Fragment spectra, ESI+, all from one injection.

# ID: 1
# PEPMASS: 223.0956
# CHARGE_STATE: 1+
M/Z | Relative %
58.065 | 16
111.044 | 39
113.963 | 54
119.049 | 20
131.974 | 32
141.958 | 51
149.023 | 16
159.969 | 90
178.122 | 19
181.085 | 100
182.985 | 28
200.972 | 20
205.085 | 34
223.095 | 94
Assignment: Ion C12H15O4+, likely [M+H]+ of C12H14O4; structure open. Retention 242 s.

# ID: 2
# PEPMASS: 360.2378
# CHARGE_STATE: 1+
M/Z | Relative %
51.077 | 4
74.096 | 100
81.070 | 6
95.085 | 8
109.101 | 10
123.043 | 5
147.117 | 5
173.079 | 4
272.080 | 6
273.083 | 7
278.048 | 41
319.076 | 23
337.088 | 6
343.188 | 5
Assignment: By mass alone: 147.117 C11H15+, 109.101 C8H13+, 95.085 C7H11+, 81.070 C6H9+, 74.096 C4H12N+. Retention 256 s.

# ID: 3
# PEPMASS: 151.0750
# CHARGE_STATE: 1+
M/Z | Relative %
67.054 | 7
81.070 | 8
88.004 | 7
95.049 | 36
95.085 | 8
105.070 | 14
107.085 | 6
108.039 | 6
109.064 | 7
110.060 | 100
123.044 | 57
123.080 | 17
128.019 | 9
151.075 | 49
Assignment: The ion is C9H11O2+. Retention 267 s.
Peak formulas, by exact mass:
- 151.075: C9H11O2+ precursor
- 123.080: C8H11O+ loss of CO
- 123.044: C7H7O2+ loss of C2H4
- 109.064: C7H9O+ loss of C2H2O
- 107.085: C8H11+ loss of CO2
- 105.070: C8H9+ loss of CH2O2
- 95.085: C7H11+ loss of C2O2
- 95.049: C6H7O+ loss of C3H4O
- 81.070: C6H9+ loss of C3H2O2
- 67.054: C5H7+ loss of C4H4O2

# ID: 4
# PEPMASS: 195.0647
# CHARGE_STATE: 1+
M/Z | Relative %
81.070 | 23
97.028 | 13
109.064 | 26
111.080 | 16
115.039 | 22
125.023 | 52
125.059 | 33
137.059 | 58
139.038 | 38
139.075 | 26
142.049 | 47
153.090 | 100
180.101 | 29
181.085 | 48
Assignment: Ion C10H11O4+, likely [M+H]+ of C10H10O4; structure open. Retention 253 s.
Peak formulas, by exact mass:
- 139.075: C8H11O2+ loss of C2O2
- 139.038: C7H7O3+ loss of C3H4O
- 137.059: C8H9O2+ loss of C2H2O2
- 125.059: C7H9O2+ loss of C3H2O2
- 125.023: C6H5O3+ loss of C4H6O
- 115.039: C5H7O3+ loss of C5H4O
- 111.080: C7H11O+ loss of C3O3
- 109.064: C7H9O+ loss of C3H2O3
- 97.028: C5H5O2+ loss of C5H6O2
- 81.070: C6H9+

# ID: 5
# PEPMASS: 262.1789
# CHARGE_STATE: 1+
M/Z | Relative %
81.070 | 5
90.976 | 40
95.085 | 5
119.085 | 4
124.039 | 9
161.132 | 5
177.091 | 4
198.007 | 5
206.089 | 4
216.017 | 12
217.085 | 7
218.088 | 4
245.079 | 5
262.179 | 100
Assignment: The ion is C16H24NO2+. This scan alone may not settle the call. Retention 253 s.

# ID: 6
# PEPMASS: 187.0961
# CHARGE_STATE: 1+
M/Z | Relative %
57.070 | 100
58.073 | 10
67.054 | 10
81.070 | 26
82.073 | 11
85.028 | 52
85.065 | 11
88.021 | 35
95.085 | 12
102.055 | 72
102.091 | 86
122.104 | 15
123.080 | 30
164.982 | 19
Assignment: Tentative composition C9H15O4+. Retention 238 s.

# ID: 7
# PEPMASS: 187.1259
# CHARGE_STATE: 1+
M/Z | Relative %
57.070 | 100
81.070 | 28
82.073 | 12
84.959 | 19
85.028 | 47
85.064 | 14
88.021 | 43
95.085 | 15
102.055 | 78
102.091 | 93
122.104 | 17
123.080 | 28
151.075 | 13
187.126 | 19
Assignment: Tentative composition C9H19N2S+. This spectrum alone may not be enough to confirm it. Much of the strong signal is not assigned to this ion. Retention 267 s.

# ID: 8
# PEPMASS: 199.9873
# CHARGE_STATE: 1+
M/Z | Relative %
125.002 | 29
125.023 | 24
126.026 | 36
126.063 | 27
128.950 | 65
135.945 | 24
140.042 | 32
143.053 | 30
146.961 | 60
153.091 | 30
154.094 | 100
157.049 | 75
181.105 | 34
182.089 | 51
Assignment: Probably not a sample metabolite as such: iron adduct ion, FeC5H8N2O3+. This scan alone may not settle the call. Retention 270 s.

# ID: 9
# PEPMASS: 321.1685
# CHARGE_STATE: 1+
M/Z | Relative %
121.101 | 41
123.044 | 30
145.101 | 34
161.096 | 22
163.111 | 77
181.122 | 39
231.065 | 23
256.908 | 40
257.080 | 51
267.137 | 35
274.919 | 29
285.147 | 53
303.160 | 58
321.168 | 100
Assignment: Ion C18H25O5+, likely [M+H]+ of C18H24O5; structure open. Retention 262 s.
Peak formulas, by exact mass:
- 321.168: C18H25O5+ precursor
- 285.147: C18H21O3+ loss of 2 H2O
- 267.137: C18H19O2+ loss of 3 H2O
- 181.122: C11H17O2+
- 163.111: C11H15O+
- 161.096: C11H13O+
- 145.101: C11H13+
- 123.044: C7H7O2+
- 121.101: C9H13+

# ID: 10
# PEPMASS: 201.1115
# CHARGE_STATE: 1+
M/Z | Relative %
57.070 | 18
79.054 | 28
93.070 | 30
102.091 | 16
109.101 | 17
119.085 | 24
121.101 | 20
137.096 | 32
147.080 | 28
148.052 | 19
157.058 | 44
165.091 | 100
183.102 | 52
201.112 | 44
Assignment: Ion C10H17O4+, likely [M+H]+ of C10H16O4; structure open. Retention 265 s.
Peak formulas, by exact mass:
- 201.112: C10H17O4+ precursor
- 183.102: C10H15O3+ loss of H2O
- 165.091: C10H13O2+ loss of 2 H2O
- 147.080: C10H11O+ loss of 3 H2O
- 137.096: C9H13O+ loss of CH2O2 + H2O
- 121.101: C9H13+ loss of CH4O4
- 119.085: C9H11+ loss of CH6O4
- 109.101: C8H13+ loss of C2H4O4
- 93.070: C7H9+
- 79.054: C6H7+
- 57.070: C4H9+

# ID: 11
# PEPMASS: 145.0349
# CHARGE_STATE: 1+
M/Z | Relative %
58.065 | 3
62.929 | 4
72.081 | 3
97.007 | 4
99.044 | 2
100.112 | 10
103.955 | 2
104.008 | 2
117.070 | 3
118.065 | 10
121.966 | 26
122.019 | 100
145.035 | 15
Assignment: Not annotated. Retention 244 s.

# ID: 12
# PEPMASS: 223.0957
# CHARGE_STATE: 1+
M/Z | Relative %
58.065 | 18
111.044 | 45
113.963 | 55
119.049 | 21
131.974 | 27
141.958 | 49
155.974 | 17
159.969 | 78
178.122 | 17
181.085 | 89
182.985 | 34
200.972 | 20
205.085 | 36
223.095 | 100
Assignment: Ion C12H15O4+, likely [M+H]+ of C12H14O4; structure open. Retention 264 s.

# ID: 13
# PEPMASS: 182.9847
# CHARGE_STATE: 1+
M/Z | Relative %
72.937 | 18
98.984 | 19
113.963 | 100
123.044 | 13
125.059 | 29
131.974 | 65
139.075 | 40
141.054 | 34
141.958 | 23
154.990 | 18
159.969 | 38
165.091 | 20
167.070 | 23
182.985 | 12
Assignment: Probably not a sample metabolite as such: iron adduct ion, FeC5H7N2O2+. Retention 252 s.

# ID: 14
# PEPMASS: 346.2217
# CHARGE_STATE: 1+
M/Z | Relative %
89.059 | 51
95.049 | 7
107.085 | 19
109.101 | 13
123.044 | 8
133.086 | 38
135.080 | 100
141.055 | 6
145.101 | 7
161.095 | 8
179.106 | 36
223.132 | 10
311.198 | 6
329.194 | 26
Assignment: Tentatively Cc1ccc(OCCOCCOCCOCCOCCO)cc1 or a related isomer (C17H28O6, [M+NH4]+). Retention 270 s.
Possible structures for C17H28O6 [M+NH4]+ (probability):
- 0.33 Cc1ccc(OCCOCCOCCOCCOCCO)cc1
- 0.04 Cc1cccc(OCCOCCOCCOCCOCCO)c1 (in silico)
- 0.03 Cc1ccccc1OCCOCCOCCOCCOCCO (in silico)
- 0.60 other
Peak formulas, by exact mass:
- 179.106: C11H15O2+
- 161.095: C11H13O+
- 145.101: C11H13+
- 141.055: C7H9O3+
- 135.080: C9H11O+
- 133.086: C6H13O3+
- 123.044: C7H7O2+
- 109.101: C8H13+
- 107.085: C8H11+
- 95.049: C6H7O+
- 89.059: C4H9O2+

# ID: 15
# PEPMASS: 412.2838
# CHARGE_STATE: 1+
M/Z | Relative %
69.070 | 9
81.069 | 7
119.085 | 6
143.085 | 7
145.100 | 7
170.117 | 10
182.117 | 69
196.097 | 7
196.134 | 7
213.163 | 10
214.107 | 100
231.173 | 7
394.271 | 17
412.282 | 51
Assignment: The ion is C26H38NO3+. Retention 245 s.

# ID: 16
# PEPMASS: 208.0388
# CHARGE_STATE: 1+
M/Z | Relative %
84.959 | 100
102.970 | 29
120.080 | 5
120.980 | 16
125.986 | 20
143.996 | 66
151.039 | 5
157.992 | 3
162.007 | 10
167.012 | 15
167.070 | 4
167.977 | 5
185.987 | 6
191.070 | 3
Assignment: Probably not a sample metabolite as such: calcium adduct ion, CaC7H10N3O2+. Retention 240 s.

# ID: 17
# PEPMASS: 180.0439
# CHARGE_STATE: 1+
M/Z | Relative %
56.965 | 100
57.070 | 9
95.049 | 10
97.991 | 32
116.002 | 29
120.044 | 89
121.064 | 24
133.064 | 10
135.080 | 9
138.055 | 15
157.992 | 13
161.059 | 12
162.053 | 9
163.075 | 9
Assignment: By mass alone: 57.070 C4H9+. Retention 262 s.

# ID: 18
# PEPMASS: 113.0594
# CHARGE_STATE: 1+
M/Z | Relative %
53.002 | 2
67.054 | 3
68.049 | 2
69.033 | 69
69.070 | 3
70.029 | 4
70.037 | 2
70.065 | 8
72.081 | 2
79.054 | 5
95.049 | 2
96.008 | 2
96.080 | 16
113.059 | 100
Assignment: By mass alone: 79.054 C6H7+, 70.029 C3H4NO+, 69.033 C4H5O+. Retention 259 s.

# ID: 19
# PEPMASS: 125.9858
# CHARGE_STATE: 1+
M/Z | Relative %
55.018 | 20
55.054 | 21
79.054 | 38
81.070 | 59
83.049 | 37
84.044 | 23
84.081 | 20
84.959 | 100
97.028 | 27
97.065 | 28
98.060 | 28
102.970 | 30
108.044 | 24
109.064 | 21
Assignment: No annotation. Retention 237 s.

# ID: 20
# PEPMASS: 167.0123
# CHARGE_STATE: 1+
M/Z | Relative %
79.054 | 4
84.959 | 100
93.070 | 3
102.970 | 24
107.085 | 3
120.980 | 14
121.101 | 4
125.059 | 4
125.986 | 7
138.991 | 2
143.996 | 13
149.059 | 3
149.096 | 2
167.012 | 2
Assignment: Reads as inorganic or metal-containing ion. Retention 261 s.

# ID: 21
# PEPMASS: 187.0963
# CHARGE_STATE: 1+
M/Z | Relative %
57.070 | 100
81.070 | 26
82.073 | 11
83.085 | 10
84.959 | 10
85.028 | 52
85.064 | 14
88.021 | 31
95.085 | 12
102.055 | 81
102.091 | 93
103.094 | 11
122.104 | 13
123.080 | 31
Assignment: Tentative composition C9H15O4+. Retention 265 s.

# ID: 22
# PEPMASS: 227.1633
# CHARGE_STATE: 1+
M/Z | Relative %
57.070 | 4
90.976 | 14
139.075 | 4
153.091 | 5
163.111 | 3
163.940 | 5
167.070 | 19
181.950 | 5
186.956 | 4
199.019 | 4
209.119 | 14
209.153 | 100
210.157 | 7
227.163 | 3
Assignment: Ion C13H23O3+, likely [M+H]+ of C13H22O3; structure open. Retention 264 s.
Peak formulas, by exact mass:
- 227.163: C13H23O3+ precursor
- 209.153: C13H21O2+ loss of H2O
- 153.091: C9H13O2+ loss of C4H10O

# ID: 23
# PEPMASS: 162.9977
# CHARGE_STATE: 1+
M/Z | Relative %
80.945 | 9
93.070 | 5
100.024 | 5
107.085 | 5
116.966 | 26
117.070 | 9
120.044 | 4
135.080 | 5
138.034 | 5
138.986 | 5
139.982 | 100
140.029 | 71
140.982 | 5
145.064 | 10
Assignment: Reads as inorganic or metal-containing ion. This scan alone may not settle the call. Retention 242 s.

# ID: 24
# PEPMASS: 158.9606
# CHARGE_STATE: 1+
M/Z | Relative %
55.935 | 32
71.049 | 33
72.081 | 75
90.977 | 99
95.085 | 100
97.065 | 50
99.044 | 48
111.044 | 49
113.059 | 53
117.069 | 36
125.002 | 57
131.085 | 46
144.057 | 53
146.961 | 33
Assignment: Probably not a sample metabolite as such: iron adduct ion, FeC3H5NO3+. This scan alone may not settle the call. Retention 245 s.

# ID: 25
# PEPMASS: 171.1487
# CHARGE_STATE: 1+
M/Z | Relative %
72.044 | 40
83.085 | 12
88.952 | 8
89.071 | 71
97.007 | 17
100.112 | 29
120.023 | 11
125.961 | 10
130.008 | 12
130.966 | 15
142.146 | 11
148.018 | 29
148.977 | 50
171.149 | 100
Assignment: Ion C9H19N2O+, likely [M+H]+ of C9H18N2O; structure open. Retention 267 s.
Peak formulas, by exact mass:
- 171.149: C9H19N2O+ precursor
- 100.112: C6H14N+ loss of C3H5NO
- 89.071: C3H9N2O+ loss of C6H10
- 83.085: C6H11+ loss of C3H8N2O
- 72.044: C3H6NO+ loss of C6H13N

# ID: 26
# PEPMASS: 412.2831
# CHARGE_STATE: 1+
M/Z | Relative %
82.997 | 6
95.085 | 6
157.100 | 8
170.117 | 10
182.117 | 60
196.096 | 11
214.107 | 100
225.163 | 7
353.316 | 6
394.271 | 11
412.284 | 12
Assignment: Ion C26H38NO3+, likely [M+H]+ of C26H37NO3; structure open. Retention 269 s.

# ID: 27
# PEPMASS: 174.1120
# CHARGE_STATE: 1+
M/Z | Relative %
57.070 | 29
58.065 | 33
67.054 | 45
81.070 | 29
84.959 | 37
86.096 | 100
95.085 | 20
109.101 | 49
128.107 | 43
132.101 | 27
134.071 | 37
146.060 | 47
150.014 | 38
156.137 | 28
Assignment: Ion C8H16NO3+, likely [M+H]+ of C8H15NO3; structure open. Retention 243 s.

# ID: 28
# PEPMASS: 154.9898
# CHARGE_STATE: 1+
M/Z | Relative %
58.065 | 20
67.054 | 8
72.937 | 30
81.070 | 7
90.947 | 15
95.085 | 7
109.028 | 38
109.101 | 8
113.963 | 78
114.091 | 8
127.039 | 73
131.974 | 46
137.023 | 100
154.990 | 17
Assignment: Probably not a sample metabolite as such: iron adduct ion, FeC4H7N2O+. Retention 267 s.

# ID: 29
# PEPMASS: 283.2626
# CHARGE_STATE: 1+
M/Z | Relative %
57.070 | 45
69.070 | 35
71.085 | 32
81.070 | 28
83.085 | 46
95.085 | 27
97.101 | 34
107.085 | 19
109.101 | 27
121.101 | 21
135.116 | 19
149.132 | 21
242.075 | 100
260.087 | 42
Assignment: The ion is C18H35O2+. Retention 260 s.
Peak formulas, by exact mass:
- 149.132: C11H17+
- 135.116: C10H15+
- 121.101: C9H13+
- 109.101: C8H13+
- 107.085: C8H11+
- 97.101: C7H13+
- 95.085: C7H11+
- 83.085: C6H11+
- 81.070: C6H9+
- 71.085: C5H11+
- 69.070: C5H9+
- 57.070: C4H9+

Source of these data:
MS platform: Q Exactive
Method: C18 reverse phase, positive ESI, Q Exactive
Run type: pooled QC
Dataset: Chemical and Genetic Fungal Diversity
